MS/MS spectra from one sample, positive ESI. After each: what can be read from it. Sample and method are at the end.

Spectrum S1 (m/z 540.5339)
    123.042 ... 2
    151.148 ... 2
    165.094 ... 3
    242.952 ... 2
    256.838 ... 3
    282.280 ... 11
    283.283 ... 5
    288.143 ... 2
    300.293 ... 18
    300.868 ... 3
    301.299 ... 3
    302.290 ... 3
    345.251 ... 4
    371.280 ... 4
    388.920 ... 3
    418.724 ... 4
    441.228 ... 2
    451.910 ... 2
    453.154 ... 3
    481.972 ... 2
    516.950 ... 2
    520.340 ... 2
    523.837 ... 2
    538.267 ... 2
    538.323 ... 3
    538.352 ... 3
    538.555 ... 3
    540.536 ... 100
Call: Tentative composition C34H70NO3+. RT = 10.2 min

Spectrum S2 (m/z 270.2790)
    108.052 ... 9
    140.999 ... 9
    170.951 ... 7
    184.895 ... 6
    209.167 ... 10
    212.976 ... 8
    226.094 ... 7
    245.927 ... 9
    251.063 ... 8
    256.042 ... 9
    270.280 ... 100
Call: Tentative composition C17H36NO+. A better scan would help confirm this. RT = 10.4 min

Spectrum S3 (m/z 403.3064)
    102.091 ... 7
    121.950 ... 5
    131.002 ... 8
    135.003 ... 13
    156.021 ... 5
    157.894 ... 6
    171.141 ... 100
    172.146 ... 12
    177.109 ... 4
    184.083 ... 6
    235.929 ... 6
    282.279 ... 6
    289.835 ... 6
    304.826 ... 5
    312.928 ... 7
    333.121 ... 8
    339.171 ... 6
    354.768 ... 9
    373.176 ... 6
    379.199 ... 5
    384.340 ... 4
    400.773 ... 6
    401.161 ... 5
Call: Composition C22H43O6+; not identified further. A better scan would help confirm this. Much of the strong signal is not assigned to this ion. RT = 10.1 min

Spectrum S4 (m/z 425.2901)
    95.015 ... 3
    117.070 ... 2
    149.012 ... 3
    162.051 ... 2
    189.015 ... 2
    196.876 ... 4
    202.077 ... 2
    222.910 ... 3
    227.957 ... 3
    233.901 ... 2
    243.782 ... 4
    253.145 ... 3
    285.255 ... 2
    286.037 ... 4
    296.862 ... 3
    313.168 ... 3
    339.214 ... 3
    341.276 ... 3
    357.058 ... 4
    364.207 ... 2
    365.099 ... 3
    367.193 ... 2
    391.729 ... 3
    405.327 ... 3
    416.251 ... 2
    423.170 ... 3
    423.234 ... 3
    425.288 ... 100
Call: Tentative composition C24H41O6+. A better scan would help confirm this. RT = 10.0 min

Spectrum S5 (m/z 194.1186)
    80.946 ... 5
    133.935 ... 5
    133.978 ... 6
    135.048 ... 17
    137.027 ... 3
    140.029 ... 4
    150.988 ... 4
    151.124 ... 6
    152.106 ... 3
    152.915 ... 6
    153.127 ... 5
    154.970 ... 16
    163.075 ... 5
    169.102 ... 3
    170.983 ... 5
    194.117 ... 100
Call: Composition C11H16NO2+; not identified further. A better scan would help confirm this. RT = 10.3 min

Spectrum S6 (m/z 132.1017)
    86.095 ... 100 "C5H12N+ (CH2O2 lost)"
    89.010 ... 6
    98.003 ... 7
    132.102 ... 79 "C6H14NO2+ precursor"
Call: Tentatively Leucine, CC(C)CC(N)C(=O)O or a related isomer (C6H13NO2, [M+H]+). Estimated probability 0.51. RT = 10.3 min.
Ranked candidates for C6H13NO2 [M+H]+: Leucine, CC(C)CC(N)C(=O)O (0.51) | Isoleucine, CCC(C)C(N)C(=O)O (0.07) | something else (0.42)

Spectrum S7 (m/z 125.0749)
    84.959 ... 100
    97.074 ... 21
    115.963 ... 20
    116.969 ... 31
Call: Reads as inorganic or metal-containing ion. A better scan would help confirm this. Estimated probability 0.71. RT = 10.2 min

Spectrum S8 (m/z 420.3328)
    139.888 ... 6
    150.103 ... 6
    171.139 ... 100 "C10H19O2+"
    172.143 ... 15
    172.168 ... 4 "C10H22NO+"
    173.220 ... 4
    208.049 ... 6
    216.102 ... 4
    216.920 ... 5
    222.981 ... 7
    311.076 ... 6
    311.895 ... 6
    319.178 ... 5
    338.204 ... 4
    343.201 ... 4
    347.210 ... 5
    347.797 ... 4
    349.057 ... 4
    365.113 ... 5
    372.803 ... 6
    375.057 ... 5
    381.742 ... 5
    389.197 ... 6
    398.934 ... 4
    403.233 ... 5
    403.313 ... 7
    408.839 ... 5
    417.788 ... 6
Call: Tentatively Triethylene glycol bis(2-ethylhexanoate), CCCCC(CC)C(=O)OCCOCCOCCOC(=O)C(CC)CCCC or a related isomer (C22H42O6, [M+NH4]+). Estimated probability 0.64. RT = 10.0 min.
Ranked candidates for C22H42O6 [M+NH4]+: Triethylene glycol bis(2-ethylhexanoate), CCCCC(CC)C(=O)OCCOCCOCCOC(=O)C(CC)CCCC (0.43) | 2-[2-(2-octanoyloxyethoxy)ethoxy]ethyl octanoate, CCCCCCCC(=O)OCCOCCOCCOC(=O)CCCCCCC (0.03) | something else (0.54)

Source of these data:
Acquired on: maXis
This injection: run type: blank; method: reverse phase C18, ESI positive, maXis Impact HD
Data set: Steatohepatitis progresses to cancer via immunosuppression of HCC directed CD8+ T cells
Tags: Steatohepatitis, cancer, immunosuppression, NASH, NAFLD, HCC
